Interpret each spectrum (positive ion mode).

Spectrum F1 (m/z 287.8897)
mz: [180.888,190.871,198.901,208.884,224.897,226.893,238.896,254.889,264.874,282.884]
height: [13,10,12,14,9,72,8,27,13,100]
Reads as inorganic or metal-containing ion. Observed at 2.8 min.

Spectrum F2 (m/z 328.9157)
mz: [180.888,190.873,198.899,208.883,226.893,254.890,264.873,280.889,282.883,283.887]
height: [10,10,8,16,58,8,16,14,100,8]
Reads as inorganic or metal-containing ion. Observed at 2.8 min.

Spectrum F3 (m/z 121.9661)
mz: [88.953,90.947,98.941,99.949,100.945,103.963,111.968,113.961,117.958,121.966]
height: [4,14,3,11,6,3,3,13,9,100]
Reads as inorganic or metal-containing ion. Observed at 2.8 min.

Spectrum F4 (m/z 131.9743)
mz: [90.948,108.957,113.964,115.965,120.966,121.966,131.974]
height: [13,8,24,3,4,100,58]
Reads as iron adduct ion (FeC2H6NO2+). Observed at 2.8 min.

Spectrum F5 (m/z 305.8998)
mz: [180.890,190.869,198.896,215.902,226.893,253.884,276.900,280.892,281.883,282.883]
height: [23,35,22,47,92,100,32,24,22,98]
Reads as inorganic or metal-containing ion. Observed at 2.8 min.

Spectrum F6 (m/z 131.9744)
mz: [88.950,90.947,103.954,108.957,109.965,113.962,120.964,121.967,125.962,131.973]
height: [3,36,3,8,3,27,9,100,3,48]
Reads as iron adduct ion (FeC2H6NO2+). Observed at 2.8 min.

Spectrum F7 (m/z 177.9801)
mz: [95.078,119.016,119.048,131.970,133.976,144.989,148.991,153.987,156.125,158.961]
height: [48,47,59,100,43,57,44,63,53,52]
Tentative composition C4H4NO5S+. Another ion of the same compound would help confirm this. Much of the strong signal is not assigned to this ion. Observed at 2.8 min.

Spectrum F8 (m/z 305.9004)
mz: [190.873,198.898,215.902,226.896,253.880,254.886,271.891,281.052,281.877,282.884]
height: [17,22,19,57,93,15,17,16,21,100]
Reads as inorganic or metal-containing ion. Observed at 2.8 min.

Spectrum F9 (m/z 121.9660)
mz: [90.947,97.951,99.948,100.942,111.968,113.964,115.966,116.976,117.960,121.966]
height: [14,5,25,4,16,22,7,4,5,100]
Reads as inorganic or metal-containing ion. Observed at 2.8 min.

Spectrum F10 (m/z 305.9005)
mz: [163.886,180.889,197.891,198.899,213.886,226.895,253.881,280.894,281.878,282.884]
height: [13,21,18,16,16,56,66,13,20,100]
Reads as inorganic or metal-containing ion. Observed at 2.8 min.

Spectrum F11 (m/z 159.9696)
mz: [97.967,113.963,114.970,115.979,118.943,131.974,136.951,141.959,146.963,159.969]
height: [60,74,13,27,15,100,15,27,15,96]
Reads as inorganic or metal-containing ion. Observed at 2.8 min.

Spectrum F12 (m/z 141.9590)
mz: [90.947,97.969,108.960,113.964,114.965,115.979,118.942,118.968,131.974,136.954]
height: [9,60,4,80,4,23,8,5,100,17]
Reads as inorganic or metal-containing ion. Observed at 2.8 min.

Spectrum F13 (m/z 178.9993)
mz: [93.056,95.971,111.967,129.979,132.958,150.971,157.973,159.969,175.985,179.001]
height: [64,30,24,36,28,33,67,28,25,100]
Losses from the precursor: C2H6O to 132.958. Observed at 2.8 min.

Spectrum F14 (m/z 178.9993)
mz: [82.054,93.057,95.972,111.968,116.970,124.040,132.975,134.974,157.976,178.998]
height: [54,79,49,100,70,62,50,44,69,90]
Unassigned. Observed at 2.8 min.

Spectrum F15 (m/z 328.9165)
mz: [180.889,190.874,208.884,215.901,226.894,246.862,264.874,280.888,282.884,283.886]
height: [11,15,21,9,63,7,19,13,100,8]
Reads as inorganic or metal-containing ion. Observed at 2.8 min.

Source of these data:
Mass spectrometer: maXis
Run type: blank
Dataset: AMG 500 09202016
Repository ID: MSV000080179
